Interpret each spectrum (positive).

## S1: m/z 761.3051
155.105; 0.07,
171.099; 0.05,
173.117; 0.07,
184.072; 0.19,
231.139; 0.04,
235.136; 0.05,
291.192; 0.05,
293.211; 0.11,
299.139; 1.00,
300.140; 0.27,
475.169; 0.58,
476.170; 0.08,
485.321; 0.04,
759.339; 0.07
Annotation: Tentatively Bilirubin glucuronide, C=CC1=C(C)C(=Cc2[nH]c(Cc3[nH]c(C=C4NC(=O)C(C)=C4C=C)c(C)c3CCC(=O)O)c(CCC(=O)OC3OC(C(=O)O)C(O)C(O)C3O)c2C)NC1=O or a related isomer (C39H44N4O12, [M+H]+). Class: Tetrapyrroles and derivatives. Confidence 0.52. tR 5.5 min.
Chance of each structure for C39H44N4O12 [M+H]+: 0.23 Bilirubin glucuronide, C=CC1=C(C)C(=Cc2[nH]c(Cc3[nH]c(C=C4NC(=O)C(C)=C4C=C)c(C)c3CCC(=O)O)c(CCC(=O)OC3OC(C(=O)O)C(O)C(O)C3O)c2C)NC1=O; 0.21 mono(glucosyluronic acid)bilirubin, C=CC1=C(C)C(=Cc2[nH]c(Cc3[nH]c(C=C4NC(=O)C(C)=C4C=C)c(C)c3CCC(=O)OC3OC(C(=O)O)C(O)C(O)C3O)c(CCC(=O)O)c2C)NC1=O; 0.03 C=CC1=C(C)C(=Cc2[nH]c(Cc3[nH]c(C=C4NC(=O)C(C)=C4C=C)c(C)c3CCC(=O)O)c(CCC(=O)OC3C(O)C(O)OC(C(=O)O)C3O)c2C)NC1=O; 0.03 C=CC1=C(C)C(=Cc2[nH]c(Cc3[nH]c(C=C4NC(=O)C(C)=C4C=C)c(C)c3CCC(=O)O)c(CCC(=O)OC3C(O)OC(C(=O)O)C(O)C3O)c2C)NC1=O; 0.50 none of these
Assigned peaks: 173.117 = C9H17O3+; 184.072 = C9H12O4+•; 291.192 = C13H27N2O5+; 293.211 = C18H29O3+; 299.139 = C17H19N2O3+; 475.169 = C23H27N2O9+; 485.321 = C37H41+

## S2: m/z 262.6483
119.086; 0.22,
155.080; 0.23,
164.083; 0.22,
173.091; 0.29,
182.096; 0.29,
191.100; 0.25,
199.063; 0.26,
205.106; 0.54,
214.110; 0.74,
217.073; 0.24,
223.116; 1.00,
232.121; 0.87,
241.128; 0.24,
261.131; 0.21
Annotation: No confident formula. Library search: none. tR 4.9 min.

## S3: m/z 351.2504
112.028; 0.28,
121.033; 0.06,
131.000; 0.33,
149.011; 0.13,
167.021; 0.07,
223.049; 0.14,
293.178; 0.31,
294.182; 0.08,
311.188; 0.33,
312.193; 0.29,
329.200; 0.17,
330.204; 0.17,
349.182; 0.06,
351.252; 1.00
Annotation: No confident formula. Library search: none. tR 7.3 min.

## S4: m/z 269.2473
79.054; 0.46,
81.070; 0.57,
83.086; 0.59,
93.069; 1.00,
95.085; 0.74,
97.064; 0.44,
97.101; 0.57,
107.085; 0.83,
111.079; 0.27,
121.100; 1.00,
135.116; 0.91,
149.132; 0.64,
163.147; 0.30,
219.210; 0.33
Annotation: The ion is C17H33O2+. Confidence 1.00. tR 8.9 min.
Assigned peaks: 79.054 = C6H7+; 81.070 = C6H9+; 93.069 = C7H9+; 95.085 = C7H11+; 97.064 = C6H9O+; 97.101 = C7H13+; 107.085 = C8H11+; 135.116 = C10H15+; 219.210 = C16H27+ (CH6O2 lost)

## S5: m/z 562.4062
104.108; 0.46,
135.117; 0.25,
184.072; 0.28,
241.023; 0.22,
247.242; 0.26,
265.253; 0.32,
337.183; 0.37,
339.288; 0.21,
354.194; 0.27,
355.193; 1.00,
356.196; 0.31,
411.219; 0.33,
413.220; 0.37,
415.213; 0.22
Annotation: Fragments with one fitting formula: 135.117 C10H15+. No confident formula. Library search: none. tR 8.0 min.

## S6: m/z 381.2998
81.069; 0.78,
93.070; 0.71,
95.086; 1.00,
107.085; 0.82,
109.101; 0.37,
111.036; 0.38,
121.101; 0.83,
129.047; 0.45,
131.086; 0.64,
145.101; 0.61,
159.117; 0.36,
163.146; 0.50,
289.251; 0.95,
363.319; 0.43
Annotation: Likely formula C23H40O4 ([M+H]+, ion C23H41O4+). Class: Glycerolipids. Confidence 0.92. tR 7.8 min.
Assigned peaks: 81.069 = C6H9+; 93.070 = C7H9+; 95.086 = C7H11+; 107.085 = C8H11+; 109.101 = C8H13+; 121.101 = C9H13+; 145.101 = C11H13+; 159.117 = C12H15+; 289.251 = C20H33O+ (C3H8O3 lost)

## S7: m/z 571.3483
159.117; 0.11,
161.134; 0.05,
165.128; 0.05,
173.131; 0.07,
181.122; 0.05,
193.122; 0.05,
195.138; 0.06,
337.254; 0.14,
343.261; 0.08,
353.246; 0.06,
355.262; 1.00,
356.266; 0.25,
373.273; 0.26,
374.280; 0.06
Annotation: Likely formula C30H50O10 ([M+H]+, ion C30H51O10+). Much of the strong signal is not assigned to this ion. tR 4.5 min.

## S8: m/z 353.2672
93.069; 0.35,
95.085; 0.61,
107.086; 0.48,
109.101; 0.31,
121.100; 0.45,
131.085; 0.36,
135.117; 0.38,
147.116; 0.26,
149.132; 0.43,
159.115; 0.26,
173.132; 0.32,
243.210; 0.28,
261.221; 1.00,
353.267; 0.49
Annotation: A weak lead: MG 18:3, C21H36O4, [M+H]+. Confidence 0.56. tR 7.1 min.
Assigned peaks: 93.069 = C7H9+; 95.085 = C7H11+; 107.086 = C8H11+; 109.101 = C8H13+; 121.100 = C9H13+; 131.085 = C10H11+; 135.117 = C10H15+; 147.116 = C11H15+; 149.132 = C11H17+; 173.132 = C13H17+; 243.210 = C18H27+; 261.221 = C18H29O+ (C3H8O3 lost); 353.267 = precursor

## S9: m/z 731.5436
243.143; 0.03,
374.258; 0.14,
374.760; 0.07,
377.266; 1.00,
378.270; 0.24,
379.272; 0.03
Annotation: The ion is C42H76NaO8+. A better scan would help confirm this. Confidence 0.92. tR 7.5 min.

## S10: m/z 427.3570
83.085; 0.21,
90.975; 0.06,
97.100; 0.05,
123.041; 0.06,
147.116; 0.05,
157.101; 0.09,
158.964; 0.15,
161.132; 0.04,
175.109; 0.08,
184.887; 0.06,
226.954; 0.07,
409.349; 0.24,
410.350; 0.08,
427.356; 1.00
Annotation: Tentative composition C29H47O2+. tR 9.3 min.

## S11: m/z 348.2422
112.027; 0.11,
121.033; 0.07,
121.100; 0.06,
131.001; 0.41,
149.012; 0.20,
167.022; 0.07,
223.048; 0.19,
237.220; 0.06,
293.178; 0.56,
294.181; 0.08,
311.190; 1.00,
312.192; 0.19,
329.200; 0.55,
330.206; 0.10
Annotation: Fragments with one fitting formula: 121.100 C9H13+. No confident formula. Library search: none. tR 7.4 min.

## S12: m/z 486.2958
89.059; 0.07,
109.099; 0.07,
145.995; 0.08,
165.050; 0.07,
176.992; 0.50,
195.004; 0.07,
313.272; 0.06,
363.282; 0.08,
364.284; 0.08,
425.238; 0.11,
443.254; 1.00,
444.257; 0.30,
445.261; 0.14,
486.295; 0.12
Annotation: The ion is C23H46NNaO6P+. This ion alone may not settle the call. tR 6.8 min.

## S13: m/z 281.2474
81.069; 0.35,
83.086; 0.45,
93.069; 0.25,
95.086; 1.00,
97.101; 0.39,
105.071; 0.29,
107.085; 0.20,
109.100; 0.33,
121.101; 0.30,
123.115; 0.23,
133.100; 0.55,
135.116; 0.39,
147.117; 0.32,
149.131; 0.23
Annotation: A weak lead: FA 18:1;O, C18H34O3, [M+H-H2O]+. Confidence 0.55. tR 8.1 min.
Assigned peaks: 81.069 = C6H9+; 83.086 = C6H11+; 93.069 = C7H9+; 95.086 = C7H11+; 97.101 = C7H13+; 107.085 = C8H11+; 109.100 = C8H13+; 121.101 = C9H13+; 133.100 = C10H13+; 135.116 = C10H15+; 147.117 = C11H15+

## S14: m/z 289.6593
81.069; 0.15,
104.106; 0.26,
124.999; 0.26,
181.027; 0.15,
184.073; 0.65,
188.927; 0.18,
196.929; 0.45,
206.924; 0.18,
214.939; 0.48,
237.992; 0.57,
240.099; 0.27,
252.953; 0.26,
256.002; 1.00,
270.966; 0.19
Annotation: No confident formula. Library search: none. tR 6.6 min.

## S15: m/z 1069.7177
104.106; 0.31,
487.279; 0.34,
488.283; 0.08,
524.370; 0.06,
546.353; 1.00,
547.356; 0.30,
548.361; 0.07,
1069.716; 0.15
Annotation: The ion is C52H108N2NaO14P2+. Much of the strong signal is not assigned to this ion. tR 7.1 min.

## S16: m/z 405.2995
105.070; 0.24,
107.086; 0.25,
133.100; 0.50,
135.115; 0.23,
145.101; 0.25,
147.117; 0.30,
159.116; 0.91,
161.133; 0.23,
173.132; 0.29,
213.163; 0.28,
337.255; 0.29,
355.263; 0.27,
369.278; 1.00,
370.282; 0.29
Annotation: [M+H]+ of C25H40O4; probably COC(=O)CCC(C)C1CCC2C3CC(=O)C4CC(O)CCC4(C)C3CCC12C or a near isomer. Class: Steroids and steroid derivatives. Confidence 0.83. tR 5.8 min.
Chance of each structure for C25H40O4 [M+H]+: 0.24 COC(=O)CCC(C)C1CCC2C3C(=O)CC4CC(O)CCC4(C)C3CCC12C; 0.08 COC(=O)CCC(C)C1CCC2C3CC(=O)C4CC(O)CCC4(C)C3CCC12C; 0.68 none of these
Assigned peaks: 105.070 = C8H9+; 107.086 = C8H11+; 145.101 = C11H13+; 147.117 = C11H15+; 159.116 = C12H15+; 161.133 = C12H17+; 173.132 = C13H17+; 213.163 = C16H21+; 355.263 = C24H35O2+ (CH6O2 lost); 369.278 = C25H37O2+ (2 H2O lost)

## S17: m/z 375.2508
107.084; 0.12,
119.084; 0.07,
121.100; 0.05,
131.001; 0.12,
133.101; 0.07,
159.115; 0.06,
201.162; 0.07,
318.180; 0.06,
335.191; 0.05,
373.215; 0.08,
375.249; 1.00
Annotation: The ion is C21H36NaO4+. This ion alone may not settle the call. tR 7.2 min.

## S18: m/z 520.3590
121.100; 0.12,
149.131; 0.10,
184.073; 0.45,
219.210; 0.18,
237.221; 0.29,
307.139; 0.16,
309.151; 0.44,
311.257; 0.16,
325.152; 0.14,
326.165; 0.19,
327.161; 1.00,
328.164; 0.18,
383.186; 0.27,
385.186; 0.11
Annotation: Fragments with one fitting formula: 149.131 C11H17+, 121.100 C9H13+. No confident formula. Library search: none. tR 7.4 min.

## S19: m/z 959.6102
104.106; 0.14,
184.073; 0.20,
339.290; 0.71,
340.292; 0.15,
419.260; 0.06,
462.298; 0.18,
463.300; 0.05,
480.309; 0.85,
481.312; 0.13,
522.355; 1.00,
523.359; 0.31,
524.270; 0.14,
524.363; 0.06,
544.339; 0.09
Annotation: Tentative composition C46H93N2O14P2+. Confidence 0.76. tR 6.6 min.
Assigned peaks: 104.106 = C5H14NO+; 184.073 = C5H15NO4P+; 339.290 = C21H39O3+; 544.339 = C28H51NO7P+

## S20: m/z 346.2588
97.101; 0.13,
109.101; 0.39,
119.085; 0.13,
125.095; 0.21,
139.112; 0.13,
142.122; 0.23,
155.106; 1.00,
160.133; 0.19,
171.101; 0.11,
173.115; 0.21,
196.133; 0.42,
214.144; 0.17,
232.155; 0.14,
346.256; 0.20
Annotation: Likely formula C18H35NO5 ([M+H]+, ion C18H36NO5+). Confidence 0.81. tR 4.1 min.
Assigned peaks: 97.101 = C7H13+; 109.101 = C8H13+; 119.085 = C9H11+; 125.095 = C8H13O+; 139.112 = C9H15O+; 142.122 = C8H16NO+; 155.106 = C9H15O2+; 160.133 = C8H18NO2+; 171.101 = C9H15O3+; 346.256 = precursor

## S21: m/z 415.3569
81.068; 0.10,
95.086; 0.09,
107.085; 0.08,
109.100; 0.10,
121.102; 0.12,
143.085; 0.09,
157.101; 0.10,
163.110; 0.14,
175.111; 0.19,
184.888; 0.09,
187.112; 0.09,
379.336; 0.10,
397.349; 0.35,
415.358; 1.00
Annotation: Precursor loses 2 H2O to 379.336. Fragments with one fitting formula: 157.101 C12H13+, 143.085 C11H11+, 107.085 C8H11+, 95.086 C7H11+. No confident formula. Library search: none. tR 9.2 min.

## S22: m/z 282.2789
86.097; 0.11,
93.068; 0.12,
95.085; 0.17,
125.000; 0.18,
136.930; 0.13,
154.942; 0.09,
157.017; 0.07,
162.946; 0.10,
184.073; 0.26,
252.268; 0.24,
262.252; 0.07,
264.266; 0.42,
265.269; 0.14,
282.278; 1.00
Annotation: Precursor loses CH2O to 252.268. Fragments with one fitting formula: 95.085 C7H11+, 86.097 C5H12N+. No confident formula. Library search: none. tR 6.2 min.

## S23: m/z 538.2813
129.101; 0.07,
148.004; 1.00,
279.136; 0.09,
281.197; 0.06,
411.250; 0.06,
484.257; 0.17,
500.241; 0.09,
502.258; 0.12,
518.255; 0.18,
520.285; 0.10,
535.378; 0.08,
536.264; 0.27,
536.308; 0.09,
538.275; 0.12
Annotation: Likely formula C26H45NO7S ([M+Na]+, ion C26H45NNaO7S+). Class: Steroids and steroid derivatives. Confidence 0.72. tR 4.1 min.
Assigned peaks: 148.004 = C2H7NNaO3S+; 538.275 = precursor

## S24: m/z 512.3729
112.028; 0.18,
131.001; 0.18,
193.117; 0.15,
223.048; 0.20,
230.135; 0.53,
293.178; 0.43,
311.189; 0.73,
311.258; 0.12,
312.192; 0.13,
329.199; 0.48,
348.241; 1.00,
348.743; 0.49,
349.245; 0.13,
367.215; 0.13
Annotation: No confident formula. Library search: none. tR 7.4 min.

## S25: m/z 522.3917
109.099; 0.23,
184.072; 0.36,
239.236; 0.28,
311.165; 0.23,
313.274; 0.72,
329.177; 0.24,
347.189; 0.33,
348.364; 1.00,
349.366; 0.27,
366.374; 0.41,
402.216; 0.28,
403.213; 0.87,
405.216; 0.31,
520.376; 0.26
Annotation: The ion is C27H57NO6P+. tR 7.9 min.

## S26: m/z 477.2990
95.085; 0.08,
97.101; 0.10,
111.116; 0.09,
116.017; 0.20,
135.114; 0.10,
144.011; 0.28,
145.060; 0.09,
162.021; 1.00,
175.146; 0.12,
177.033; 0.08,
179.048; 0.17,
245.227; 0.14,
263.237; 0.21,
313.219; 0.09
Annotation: Likely formula C23H44N2O6S ([M+H]+, ion C23H45N2O6S+). Class: Carboxylic acids and derivatives. Confidence 0.87. tR 5.1 min.
Chance of each structure for C23H44N2O6S [M+H]+: 0.14 CCCCCCCCC(O)C(CCCCCCCC(=O)O)SCC(N)C(=O)NCC(=O)O (in silico); 0.86 none of these
Assigned peaks: 95.085 = C7H11+; 97.101 = C7H13+; 111.116 = C8H15+; 116.017 = C4H6NOS+; 144.011 = C5H6NO2S+; 145.060 = C5H9N2O3+; 162.021 = C5H8NO3S+; 245.227 = C18H29+; 263.237 = C18H31O+; 313.219 = C18H33O2S+

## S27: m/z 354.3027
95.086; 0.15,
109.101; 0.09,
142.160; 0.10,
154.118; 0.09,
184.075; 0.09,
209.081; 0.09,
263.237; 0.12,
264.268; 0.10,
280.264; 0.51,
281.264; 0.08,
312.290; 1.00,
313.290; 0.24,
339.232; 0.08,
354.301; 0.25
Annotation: Fragments with one fitting formula: 109.101 C8H13+, 95.086 C7H11+. No confident formula. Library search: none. tR 8.5 min.

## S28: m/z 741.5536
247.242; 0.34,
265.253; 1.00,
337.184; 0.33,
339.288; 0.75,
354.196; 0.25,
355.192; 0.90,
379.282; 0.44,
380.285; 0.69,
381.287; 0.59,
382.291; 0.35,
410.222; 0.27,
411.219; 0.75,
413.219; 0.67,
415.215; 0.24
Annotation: No confident formula. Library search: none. tR 8.1 min.

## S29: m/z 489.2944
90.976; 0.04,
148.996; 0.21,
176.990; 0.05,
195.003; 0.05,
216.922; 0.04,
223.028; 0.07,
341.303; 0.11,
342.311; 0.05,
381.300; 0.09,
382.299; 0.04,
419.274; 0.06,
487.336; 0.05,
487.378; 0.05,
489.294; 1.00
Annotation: Likely formula C23H47O7P ([M+Na]+, ion C23H47NaO7P+). Class: Glycerophospholipids. Confidence 0.82. tR 8.2 min.
Chance of each structure for C23H47O7P [M+Na]+: 0.14 CCCCCCCCCCCCCCCCCC(=O)OCC(O)COP(=O)(O)OCC (in silico); 0.06 CCCCCCCCCCCCCCCCCC(=O)OCC(O)COP(=O)(OC)OC (in silico); 0.80 none of these
Assigned peaks: 148.996 = C2H7NaO4P+; 341.303 = C21H41O3+; 381.300 = C23H41O4+; 489.294 = precursor

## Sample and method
Sample origin: Mus musculus
MS platform: maXis
Preparation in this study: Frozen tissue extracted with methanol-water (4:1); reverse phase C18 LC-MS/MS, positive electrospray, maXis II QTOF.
Material: small intestine
Medium: protein restricted
Treatment: gavage of labeled Phe-CA
Sex: male
Latitude and longitude as deposited: 32.88 N, 117.23 W
Method: C18 reverse phase, ESI positive, maXis II
Extract: methanol-water (4:1)
Data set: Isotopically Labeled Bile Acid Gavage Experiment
Keywords: bile acids, stable isotope labeling
